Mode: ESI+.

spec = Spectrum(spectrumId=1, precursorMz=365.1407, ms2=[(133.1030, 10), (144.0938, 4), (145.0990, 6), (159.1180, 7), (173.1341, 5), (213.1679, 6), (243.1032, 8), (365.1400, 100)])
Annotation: Ion formula probably C20H22NaO5+. This scan alone may not settle the call. Elutes at 8.7 min.

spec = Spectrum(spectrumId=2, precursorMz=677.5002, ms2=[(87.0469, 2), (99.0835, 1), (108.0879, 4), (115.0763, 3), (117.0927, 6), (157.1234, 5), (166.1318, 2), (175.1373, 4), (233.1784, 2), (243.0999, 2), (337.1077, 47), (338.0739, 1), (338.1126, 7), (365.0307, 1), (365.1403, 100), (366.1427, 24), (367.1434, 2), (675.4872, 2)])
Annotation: Ion formula probably C37H70N2NaO7+. This scan alone may not settle the call. Elutes at 9.0 min.

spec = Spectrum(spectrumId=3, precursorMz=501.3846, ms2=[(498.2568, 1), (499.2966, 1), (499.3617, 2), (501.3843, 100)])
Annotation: Ion formula probably C32H51O4+. What was isolated is the M+2 isotope of that ion. Elutes at 8.2 min.

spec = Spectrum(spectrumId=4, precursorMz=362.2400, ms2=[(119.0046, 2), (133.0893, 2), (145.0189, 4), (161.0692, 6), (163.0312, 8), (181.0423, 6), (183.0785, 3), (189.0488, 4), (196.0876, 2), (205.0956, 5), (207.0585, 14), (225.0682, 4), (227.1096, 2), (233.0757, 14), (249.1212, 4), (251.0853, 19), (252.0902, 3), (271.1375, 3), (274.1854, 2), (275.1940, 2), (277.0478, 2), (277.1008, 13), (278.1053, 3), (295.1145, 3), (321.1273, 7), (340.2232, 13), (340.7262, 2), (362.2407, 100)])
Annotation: Probably not a sample metabolite as such: calcium adduct ion, CaC17H39N2OCl+. Elutes at 7.4 min.

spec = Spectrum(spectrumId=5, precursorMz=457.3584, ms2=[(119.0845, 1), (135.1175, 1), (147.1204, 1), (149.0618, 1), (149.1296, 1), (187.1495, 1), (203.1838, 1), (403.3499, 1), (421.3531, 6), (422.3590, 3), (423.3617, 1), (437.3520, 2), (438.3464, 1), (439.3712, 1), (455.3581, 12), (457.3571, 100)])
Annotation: Ion formula probably C30H47O3+. What was isolated is the M+2 isotope of that ion. Elutes at 8.1 min.

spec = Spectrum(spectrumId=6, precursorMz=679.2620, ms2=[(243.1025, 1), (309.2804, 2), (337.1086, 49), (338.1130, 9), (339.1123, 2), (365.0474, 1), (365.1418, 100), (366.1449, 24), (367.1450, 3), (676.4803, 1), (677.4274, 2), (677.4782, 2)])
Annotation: Tentative formulas, best first: C33H43O15+, score 0.39. Elutes at 8.5 min.

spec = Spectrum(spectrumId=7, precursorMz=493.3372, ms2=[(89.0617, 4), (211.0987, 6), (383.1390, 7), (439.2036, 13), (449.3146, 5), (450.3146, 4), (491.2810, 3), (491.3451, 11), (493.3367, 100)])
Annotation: Ion formula probably C29H46N2NaO3+. This ion alone may not settle the call. Elutes at 8.0 min.

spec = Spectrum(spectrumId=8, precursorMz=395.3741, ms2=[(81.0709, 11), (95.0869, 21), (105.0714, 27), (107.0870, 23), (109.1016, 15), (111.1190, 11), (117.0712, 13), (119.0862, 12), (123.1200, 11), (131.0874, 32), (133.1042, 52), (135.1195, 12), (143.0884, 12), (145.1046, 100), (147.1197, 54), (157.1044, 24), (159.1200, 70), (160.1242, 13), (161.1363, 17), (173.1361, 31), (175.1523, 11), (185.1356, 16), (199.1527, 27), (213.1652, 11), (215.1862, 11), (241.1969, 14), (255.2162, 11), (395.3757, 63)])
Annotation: Fragments with one fitting formula: 119.0862 C9H11+, 107.0870 C8H11+, 95.0869 C7H11+, 81.0709 C6H9+. Elutes at 7.9 min.

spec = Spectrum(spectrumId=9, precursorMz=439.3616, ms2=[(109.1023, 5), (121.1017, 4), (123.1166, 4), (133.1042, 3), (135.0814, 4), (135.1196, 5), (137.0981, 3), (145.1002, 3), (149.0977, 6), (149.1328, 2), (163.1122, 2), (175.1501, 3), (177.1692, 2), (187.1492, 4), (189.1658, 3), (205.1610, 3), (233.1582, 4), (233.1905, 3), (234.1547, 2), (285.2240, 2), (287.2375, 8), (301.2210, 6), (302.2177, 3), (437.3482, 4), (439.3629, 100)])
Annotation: Likely formula C30H46O2 ([M+H]+, ion C30H47O2+). Class: Prenol lipids. This scan alone may not settle the call. Elutes at 9.1 min.
Chance of each structure for C30H46O2 [M+H]+: Olean-12-ene-3,11-dione, CC1(C)CCC2(C)CCC3(C)C(=CC(=O)C4C5(C)CCC(=O)C(C)(C)C5CCC43C)C2C1, p=0.05 | CC1(CO)CCC2(C)CCC3(C)C(=CC(=O)C4C5(C)CC=CC(C)(C)C5CCC43C)C2C1, p=0.05 | CC1CCC2(C)CCC3(C)C(=CC(=O)C4C5(C)CCC(=O)C(C)(C)C5CCC43C)C2C1C, p=0.05 | none of these, p=0.85

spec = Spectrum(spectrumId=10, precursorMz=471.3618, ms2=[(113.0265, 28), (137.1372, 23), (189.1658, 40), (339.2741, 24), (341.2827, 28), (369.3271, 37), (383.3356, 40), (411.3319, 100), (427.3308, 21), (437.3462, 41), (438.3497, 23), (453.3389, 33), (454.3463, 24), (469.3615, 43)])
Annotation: Ion formula probably C29H47N2O3+. This scan alone may not settle the call. Elutes at 8.0 min.

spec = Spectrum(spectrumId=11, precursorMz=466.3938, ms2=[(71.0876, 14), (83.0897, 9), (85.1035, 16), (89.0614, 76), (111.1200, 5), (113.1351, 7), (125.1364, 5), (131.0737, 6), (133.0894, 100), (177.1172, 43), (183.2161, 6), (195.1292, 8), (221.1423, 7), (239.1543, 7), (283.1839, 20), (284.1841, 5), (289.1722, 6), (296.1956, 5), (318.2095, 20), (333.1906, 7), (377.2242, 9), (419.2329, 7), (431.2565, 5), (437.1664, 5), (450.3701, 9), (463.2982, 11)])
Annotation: Fragments with one fitting formula: 89.0614 C4H9O2+, 71.0876 C5H11+. Often a marker: 89.0614 (polyethylene glycol unit); isomers are possible. Elutes at 7.4 min.

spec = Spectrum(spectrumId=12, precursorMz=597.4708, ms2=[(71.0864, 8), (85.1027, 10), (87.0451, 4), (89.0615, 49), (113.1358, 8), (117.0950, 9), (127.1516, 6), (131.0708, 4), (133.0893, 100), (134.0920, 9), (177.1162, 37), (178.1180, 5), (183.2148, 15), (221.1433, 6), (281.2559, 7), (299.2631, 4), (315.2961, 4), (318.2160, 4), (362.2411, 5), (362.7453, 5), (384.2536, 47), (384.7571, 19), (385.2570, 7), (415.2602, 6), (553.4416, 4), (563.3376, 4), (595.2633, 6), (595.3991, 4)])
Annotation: Fragments with one fitting formula: 89.0615 C4H9O2+, 85.1027 C6H13+, 71.0864 C5H11+. Often a marker: 89.0615 (polyethylene glycol unit); isomers are possible. Elutes at 7.5 min.

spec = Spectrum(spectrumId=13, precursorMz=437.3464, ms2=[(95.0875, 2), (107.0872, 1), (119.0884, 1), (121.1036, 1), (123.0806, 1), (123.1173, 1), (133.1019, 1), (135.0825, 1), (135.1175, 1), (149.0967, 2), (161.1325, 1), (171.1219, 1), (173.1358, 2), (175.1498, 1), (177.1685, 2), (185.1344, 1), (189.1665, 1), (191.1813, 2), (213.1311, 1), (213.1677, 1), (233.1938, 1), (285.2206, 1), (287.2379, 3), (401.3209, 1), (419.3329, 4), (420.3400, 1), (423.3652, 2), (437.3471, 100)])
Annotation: Mass differences fit H2O to 419.3329. The ion is C30H45O2+. Class: Prenol lipids. This scan alone may not settle the call. Elutes at 8.9 min.
Chance of each structure for C30H44O2 [M+H]+: CC1CCC2(C)CCC3(C)C(=CC(=O)C4C5(C)C=CC(=O)C(C)(C)C5CCC43C)C2C1C (in silico), p=0.05 | CC1(C)CCC2(C)CCC3(C)C(=CC(=O)C4C5(C)C=CC(=O)C(C)(C)C5CCC43C)C2C1 (in silico), p=0.05 | none of these, p=0.90

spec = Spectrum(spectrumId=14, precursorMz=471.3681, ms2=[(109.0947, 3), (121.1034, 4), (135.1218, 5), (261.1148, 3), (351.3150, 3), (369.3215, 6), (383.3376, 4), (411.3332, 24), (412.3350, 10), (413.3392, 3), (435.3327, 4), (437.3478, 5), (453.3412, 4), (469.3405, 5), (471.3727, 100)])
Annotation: Ion formula probably C27H51O6+. This scan alone may not settle the call. Elutes at 8.0 min.

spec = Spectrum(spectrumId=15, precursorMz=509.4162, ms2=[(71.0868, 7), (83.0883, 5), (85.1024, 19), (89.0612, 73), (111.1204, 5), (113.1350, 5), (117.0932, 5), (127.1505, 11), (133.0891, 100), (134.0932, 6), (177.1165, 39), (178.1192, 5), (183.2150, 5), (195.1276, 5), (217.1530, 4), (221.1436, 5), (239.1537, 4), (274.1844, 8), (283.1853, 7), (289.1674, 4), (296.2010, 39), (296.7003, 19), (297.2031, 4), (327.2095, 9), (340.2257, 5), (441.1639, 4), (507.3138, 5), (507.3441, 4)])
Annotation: Fragments with one fitting formula: 89.0612 C4H9O2+, 85.1024 C6H13+, 71.0868 C5H11+. Often a marker: 89.0612 (polyethylene glycol unit); isomers are possible. Elutes at 7.4 min.

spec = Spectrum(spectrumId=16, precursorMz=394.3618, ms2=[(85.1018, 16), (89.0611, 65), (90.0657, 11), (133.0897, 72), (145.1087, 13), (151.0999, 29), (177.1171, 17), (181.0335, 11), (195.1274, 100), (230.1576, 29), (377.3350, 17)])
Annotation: Mass differences fit NH3 to 377.3350. Fragments with one fitting formula: 89.0611 C4H9O2+, 85.1018 C6H13+. Often a marker: 89.0611 (polyethylene glycol unit); isomers are possible. Elutes at 7.5 min.

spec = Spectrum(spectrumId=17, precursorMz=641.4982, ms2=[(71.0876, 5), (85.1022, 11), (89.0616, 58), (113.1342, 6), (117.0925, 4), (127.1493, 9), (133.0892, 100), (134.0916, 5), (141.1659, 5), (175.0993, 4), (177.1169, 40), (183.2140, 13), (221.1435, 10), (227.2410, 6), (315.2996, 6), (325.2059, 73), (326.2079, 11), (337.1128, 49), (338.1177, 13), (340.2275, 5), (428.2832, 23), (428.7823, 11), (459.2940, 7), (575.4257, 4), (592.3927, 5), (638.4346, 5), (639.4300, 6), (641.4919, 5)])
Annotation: Fragments with one fitting formula: 127.1493 C9H19+, 113.1342 C8H17+, 89.0616 C4H9O2+, 85.1022 C6H13+, 71.0876 C5H11+. Often a marker: 89.0616 (polyethylene glycol unit); isomers are possible. Elutes at 7.4 min.

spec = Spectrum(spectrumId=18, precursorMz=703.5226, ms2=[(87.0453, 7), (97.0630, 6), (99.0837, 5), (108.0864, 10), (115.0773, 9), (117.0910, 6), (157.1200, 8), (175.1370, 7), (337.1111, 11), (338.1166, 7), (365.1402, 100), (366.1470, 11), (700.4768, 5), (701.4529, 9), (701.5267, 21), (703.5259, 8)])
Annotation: Fragments with one fitting formula: 115.0773 C6H11O2+, 87.0453 C4H7O2+. Elutes at 8.8 min.

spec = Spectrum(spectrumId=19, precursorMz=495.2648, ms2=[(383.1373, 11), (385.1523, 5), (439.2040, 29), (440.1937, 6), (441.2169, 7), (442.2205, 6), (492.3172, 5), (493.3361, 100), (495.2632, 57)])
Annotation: Mass differences fit C4H8 to 439.2040. Ion formula probably C30H40O4P+. This scan alone may not settle the call. Elutes at 8.0 min.

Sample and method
Species: Homo sapiens
MS platform: maXis
Preparation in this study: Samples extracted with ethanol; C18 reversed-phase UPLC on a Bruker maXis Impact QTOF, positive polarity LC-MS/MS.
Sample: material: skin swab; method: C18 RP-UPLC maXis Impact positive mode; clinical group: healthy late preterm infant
